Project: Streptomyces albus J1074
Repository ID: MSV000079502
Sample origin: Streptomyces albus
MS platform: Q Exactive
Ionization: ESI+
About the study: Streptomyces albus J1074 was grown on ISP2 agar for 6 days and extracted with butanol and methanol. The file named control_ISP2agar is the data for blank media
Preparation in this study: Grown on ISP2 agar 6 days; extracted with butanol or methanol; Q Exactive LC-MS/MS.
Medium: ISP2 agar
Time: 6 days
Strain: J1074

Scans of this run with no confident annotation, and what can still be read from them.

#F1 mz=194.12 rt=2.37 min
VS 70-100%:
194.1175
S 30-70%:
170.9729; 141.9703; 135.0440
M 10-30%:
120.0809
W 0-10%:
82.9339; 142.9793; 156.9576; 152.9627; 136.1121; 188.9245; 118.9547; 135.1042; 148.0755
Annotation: No confident match or formula.

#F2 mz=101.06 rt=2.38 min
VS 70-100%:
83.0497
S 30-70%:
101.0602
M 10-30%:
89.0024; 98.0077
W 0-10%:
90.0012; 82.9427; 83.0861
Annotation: Small ions: 83.0497 C5H7O+.

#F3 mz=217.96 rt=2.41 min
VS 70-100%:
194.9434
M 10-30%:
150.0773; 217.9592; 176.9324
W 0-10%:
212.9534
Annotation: Likely inorganic or metal-containing ion.

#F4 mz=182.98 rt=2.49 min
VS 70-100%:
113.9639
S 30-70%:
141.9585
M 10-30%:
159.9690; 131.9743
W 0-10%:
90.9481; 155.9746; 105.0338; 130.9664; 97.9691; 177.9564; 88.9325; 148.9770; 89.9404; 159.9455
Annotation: Likely inorganic or metal-containing ion.

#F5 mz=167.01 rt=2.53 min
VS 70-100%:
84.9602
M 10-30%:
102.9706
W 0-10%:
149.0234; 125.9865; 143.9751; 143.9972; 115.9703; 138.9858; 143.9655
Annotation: Likely inorganic or metal-containing ion.

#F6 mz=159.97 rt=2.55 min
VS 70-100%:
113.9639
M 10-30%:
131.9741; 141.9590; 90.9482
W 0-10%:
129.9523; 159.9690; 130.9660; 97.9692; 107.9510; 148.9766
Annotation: Likely inorganic or metal-containing ion.

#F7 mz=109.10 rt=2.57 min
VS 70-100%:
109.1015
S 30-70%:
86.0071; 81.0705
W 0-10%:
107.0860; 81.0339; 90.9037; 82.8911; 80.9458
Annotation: Small ions: 107.0860 C8H11+, 81.0705 C6H9+.

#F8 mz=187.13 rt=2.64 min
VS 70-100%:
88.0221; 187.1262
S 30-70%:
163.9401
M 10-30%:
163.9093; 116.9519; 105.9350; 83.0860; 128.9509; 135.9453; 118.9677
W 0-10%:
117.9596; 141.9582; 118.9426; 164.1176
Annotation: Unknown.

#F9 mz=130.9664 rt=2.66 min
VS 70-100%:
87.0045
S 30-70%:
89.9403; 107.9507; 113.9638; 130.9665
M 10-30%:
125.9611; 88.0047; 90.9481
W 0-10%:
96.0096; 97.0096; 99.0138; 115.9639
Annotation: Likely inorganic or metal-containing ion.

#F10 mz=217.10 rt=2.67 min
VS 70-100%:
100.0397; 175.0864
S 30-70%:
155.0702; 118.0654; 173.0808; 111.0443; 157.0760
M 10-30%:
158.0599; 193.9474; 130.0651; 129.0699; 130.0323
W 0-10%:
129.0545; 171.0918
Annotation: Small ions: 129.0699 C10H9+, 111.0443 C6H7O2+, 100.0397 C4H6NO2+.

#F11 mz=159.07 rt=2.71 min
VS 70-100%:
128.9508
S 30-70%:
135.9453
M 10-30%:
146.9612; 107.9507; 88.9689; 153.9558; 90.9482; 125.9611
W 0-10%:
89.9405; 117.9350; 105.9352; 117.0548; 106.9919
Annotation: Likely inorganic or metal-containing ion.

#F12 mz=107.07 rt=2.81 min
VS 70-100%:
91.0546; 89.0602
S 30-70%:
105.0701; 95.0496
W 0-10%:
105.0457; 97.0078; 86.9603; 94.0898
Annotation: Small ions: 89.0602 C4H9O2+.

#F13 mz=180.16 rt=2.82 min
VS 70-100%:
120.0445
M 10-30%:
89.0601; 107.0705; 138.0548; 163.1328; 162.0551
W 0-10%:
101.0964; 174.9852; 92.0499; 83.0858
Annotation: Small ions: 163.1328 C8H19O3+, 107.0705 C4H11O3+.

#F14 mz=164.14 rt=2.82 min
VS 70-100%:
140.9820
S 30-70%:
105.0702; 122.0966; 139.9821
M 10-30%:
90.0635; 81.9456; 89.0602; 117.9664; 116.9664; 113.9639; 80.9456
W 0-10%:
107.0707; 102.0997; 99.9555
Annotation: Small ions: 107.0707 C4H11O3+, 89.0602 C4H9O2+.

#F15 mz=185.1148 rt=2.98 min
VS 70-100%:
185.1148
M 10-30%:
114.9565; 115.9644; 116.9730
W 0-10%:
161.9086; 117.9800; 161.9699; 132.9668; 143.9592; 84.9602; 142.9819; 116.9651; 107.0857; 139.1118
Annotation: Likely inorganic or metal-containing ion.

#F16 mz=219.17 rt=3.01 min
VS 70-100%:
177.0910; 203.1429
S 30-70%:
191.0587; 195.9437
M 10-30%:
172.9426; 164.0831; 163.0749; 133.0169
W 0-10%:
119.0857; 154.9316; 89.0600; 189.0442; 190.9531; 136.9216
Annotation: Small ions: 89.0600 C4H9O2+.

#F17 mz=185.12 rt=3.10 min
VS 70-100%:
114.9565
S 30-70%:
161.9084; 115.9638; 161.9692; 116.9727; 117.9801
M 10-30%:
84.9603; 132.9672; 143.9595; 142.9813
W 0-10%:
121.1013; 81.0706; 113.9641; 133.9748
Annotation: Likely inorganic or metal-containing ion.

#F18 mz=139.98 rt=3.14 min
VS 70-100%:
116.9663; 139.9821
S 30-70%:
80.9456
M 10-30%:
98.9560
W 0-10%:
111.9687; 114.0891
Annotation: Likely inorganic or metal-containing ion.

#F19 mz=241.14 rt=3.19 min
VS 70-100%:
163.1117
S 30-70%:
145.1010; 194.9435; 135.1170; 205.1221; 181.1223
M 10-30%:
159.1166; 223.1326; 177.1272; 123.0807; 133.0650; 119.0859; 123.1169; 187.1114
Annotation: No confident match or formula.

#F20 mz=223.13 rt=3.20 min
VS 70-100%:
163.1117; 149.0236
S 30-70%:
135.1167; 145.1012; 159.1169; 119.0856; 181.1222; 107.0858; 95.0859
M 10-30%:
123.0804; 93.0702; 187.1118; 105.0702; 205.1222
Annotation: Small ions: 95.0859 C7H11+.

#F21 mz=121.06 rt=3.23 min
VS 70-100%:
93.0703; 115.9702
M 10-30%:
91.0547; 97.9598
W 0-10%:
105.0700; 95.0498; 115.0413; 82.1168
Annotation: Unassigned.

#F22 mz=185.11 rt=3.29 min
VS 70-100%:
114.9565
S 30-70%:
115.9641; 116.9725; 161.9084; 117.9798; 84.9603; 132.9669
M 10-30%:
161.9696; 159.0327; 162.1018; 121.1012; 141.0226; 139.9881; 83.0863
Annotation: Likely inorganic or metal-containing ion.

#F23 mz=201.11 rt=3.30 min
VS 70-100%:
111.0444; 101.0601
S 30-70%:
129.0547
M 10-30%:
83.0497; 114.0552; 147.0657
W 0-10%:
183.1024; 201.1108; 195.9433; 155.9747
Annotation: The ion at 101.0601 would be the monomer if this is a proton-bound dimer. Small ions: 129.0547 C6H9O3+.

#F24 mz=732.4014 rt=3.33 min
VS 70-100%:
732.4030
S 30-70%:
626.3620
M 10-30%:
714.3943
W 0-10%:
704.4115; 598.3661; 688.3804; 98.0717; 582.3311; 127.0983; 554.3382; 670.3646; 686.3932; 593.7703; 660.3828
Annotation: No annotation.

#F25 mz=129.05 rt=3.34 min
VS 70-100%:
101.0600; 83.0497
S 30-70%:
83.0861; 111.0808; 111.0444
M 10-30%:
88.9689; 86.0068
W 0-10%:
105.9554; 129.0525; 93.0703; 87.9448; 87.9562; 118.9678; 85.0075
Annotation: No annotation.

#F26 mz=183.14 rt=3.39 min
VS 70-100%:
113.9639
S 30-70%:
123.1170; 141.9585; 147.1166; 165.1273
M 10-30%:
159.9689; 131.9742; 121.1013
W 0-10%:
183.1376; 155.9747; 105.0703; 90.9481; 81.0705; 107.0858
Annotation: Small ions: 123.1170 C9H15+, 121.1013 C9H13+, 107.0858 C8H11+, 81.0705 C6H9+.

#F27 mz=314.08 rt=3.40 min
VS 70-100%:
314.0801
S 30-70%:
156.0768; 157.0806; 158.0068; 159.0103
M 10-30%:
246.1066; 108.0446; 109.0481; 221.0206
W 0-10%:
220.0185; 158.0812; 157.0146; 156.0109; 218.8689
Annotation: Small ions: 156.0768 C6H10N3O2+, 108.0446 C6H6NO+.

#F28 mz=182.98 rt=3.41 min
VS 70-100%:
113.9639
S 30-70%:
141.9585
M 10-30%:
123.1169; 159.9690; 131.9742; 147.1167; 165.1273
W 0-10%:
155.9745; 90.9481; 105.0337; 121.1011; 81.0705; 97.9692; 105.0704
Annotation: Likely inorganic or metal-containing ion.

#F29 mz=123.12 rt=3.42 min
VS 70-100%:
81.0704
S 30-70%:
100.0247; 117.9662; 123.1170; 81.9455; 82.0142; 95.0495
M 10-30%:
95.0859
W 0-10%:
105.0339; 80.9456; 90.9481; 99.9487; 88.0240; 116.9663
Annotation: No confident match or formula.
